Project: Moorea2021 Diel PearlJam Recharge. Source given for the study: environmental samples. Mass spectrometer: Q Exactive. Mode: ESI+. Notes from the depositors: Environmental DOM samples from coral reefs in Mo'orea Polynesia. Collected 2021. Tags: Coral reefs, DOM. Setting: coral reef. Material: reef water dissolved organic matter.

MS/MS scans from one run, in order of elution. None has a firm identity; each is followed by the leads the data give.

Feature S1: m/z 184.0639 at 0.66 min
86.097 | 31
104.107 | 999 (C5H14NO+)
119.988 | 29
124.076 | 27
131.002 | 24
149.012 | 70
166.087 | 24
167.024 | 20
184.064 | 810 (precursor)
What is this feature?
Ion formula probably C5H14NO4S+. This spectrum alone may not be enough to confirm it. (p = 0.84).
Candidates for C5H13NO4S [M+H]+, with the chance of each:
  0.44 choline sulfate, C[N+](C)(C)CCOS(=O)(=O)[O-]
  0.04 CCCNCCOS(=O)(=O)O (in silico)
  0.52 something else

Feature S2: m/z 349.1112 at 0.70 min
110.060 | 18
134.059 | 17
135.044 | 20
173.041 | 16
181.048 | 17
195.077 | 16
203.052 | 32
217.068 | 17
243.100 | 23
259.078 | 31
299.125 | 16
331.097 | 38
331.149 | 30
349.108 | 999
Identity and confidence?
Low-mass fragments fit 110.060 C6H8NO+.

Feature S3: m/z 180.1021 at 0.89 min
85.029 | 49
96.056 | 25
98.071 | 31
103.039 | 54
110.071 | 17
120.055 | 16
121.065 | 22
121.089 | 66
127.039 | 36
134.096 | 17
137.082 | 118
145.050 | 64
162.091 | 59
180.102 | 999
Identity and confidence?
Mass differences fit H2O to 162.091, CH2O2 to 134.096. Low-mass fragments fit 162.091 C10H12NO+, 137.082 C6H9N4+, 121.065 C8H9O+, 120.055 C6H6N3+, 110.071 C5H8N3+, 85.029 C4H5O2+.

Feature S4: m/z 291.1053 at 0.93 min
117.055 | 32 (C5H9O3+)
119.019 | 31
129.052 | 320 (C4H10NaO3+)
133.035 | 28
145.035 | 37
157.034 | 74 (C3H9O7+)
175.045 | 187
185.043 | 26 (C6H10NaO5+)
199.045 | 35 (C5H11O8+)
217.056 | 98
246.114 | 28
273.086 | 31
273.122 | 30
291.104 | 999 (precursor)
Best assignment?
Ion formula probably C10H20NaO8+. This scan alone may not settle the call. (p = 0.88).
Candidates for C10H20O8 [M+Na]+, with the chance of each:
  0.08 OCCOCCOC1OC(CO)C(O)C(O)C1O
  0.04 OCC(O)CCOC1OC(CO)C(O)C(O)C1O
  0.88 something else

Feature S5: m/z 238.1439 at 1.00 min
97.029 | 29 (C5H5O2+)
99.044 | 11 (C5H7O2+)
111.044 | 19 (C6H7O2+)
156.138 | 17 (C9H18NO+)
166.123 | 36 (C10H16NO+)
171.066 | 32
178.086 | 19 (C10H12NO2+)
185.081 | 11
192.066 | 12
192.102 | 16 (C11H14NO2+)
220.097 | 98
220.133 | 13 (C13H18NO2+)
220.152 | 12
238.144 | 999 (precursor)
Best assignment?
Ion formula probably C13H20NO3+. (p = 0.52)

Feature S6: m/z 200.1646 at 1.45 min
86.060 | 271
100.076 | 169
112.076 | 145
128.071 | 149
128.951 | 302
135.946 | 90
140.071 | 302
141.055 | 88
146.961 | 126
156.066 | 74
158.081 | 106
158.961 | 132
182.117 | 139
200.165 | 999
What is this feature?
Ion formula probably C11H22NO2+.

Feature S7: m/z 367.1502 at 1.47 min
144.081 | 233 (C10H10N+)
156.081 | 206 (C11H10N+)
170.060 | 177 (C11H8NO+)
184.076 | 154 (C12H10NO+)
188.071 | 240 (C11H10NO2+)
202.086 | 214 (C12H12NO2+)
229.097 | 269 (C13H13N2O2+)
230.081 | 621 (C13H12NO3+)
247.108 | 281 (C13H15N2O3+)
332.114 | 213 (C17H18NO6+)
349.102 | 252
349.142 | 220
350.130 | 200
367.151 | 999 (precursor)
Which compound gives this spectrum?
Likely Tryptophan 2-C-mannoside, NC(Cc1c(C2OC(CO)C(O)C(O)C2O)[nH]c2ccccc12)C(=O)O or a close isomer (C17H22N2O7, [M+H]+). (p = 0.78).
Candidates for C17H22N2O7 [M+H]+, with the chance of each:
  0.22 Tryptophan 2-C-mannoside, NC(Cc1c(C2OC(CO)C(O)C(O)C2O)[nH]c2ccccc12)C(=O)O
  0.04 O=C(O)C1Cc2c([nH]c3ccccc23)C(C(O)C(O)C(O)C(O)CO)N1
  0.74 something else

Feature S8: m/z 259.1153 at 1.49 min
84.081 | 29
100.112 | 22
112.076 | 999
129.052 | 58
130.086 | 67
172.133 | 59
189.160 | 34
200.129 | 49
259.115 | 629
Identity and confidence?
Ion formula probably C10H20NaO6+. Another ion of the same compound would help confirm this.

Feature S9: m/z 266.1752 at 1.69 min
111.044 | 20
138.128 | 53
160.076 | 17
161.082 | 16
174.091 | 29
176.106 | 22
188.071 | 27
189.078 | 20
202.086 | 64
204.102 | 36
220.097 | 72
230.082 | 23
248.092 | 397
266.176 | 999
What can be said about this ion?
Ion formula probably C15H24NO3+. This scan alone may not settle the call.

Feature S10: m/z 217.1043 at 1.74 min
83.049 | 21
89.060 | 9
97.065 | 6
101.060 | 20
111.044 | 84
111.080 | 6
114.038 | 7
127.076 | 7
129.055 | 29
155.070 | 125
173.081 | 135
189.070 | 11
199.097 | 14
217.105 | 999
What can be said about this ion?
Ranked ion formulas (unconfirmed): C8H18NaO5+ (score 0.29, explains 86%). Low-mass fragments fit 173.081 C8H13O4+, 89.060 C4H9O2+.

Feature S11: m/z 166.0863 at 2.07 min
87.044 | 331 (C4H7O2+)
120.045 | 41 (C7H6NO+)
120.081 | 39 (C8H10N+)
121.065 | 98 (C8H9O+)
122.060 | 56 (C7H8NO+)
123.068 | 62 (C7H9NO+•)
124.076 | 40 (C7H10NO+)
131.070 | 43
133.052 | 55 (C8H7NO+•)
148.076 | 387 (C9H10NO+)
148.112 | 229
149.060 | 39 (C9H9O2+)
151.063 | 127 (C8H9NO2+•)
166.086 | 999 (precursor)
Identity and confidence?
C9H12NO2+; most likely C9H11NO2 as [M+H]+. No structure assigned. (p = 0.83)

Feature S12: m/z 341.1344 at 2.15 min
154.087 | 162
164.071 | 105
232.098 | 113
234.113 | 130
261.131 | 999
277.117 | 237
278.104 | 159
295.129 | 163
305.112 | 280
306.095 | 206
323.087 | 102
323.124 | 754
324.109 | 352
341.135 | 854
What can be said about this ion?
Composition C15H21N2O7+; not identified further. This scan alone may not settle the call.

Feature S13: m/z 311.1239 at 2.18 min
204.103 | 75 (C12H14NO2+)
247.108 | 101 (C13H15N2O3+)
248.093 | 106 (C13H14NO4+)
249.124 | 103 (C13H17N2O3+)
251.102 | 71 (C12H15N2O4+)
265.119 | 179 (C13H17N2O4+)
266.102 | 96 (C13H16NO5+)
275.103 | 201 (C14H15N2O4+)
275.139 | 94
276.087 | 94 (C14H14NO5+)
293.113 | 607 (C14H17N2O5+)
293.150 | 191
294.092 | 151
311.124 | 999 (precursor)
Which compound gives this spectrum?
C14H19N2O6+; most likely C14H18N2O6 as [M+H]+. No structure assigned. (p = 0.87)

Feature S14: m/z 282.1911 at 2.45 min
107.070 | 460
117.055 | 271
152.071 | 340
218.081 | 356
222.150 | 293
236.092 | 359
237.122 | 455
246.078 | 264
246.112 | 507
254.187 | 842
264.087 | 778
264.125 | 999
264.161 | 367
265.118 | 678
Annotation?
Ion formula probably C12H28NO6+. Another ion of the same compound would help confirm this.

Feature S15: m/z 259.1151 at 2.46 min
85.065 | 166 (C5H9O+)
93.070 | 54 (C7H9+)
107.086 | 79 (C8H11+)
109.065 | 92 (C7H9O+)
113.060 | 69 (C6H9O2+)
121.101 | 83 (C9H13+)
149.096 | 71
153.055 | 65 (C8H9O3+)
167.107 | 140 (C10H15O2+)
213.103 | 81
213.130 | 88
223.115 | 57
241.129 | 127
259.114 | 999 (precursor)
Identity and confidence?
C10H20NaO6+; most likely C10H20O6 as [M+Na]+. No structure assigned. Another ion of the same compound would help confirm this. (p = 0.77)
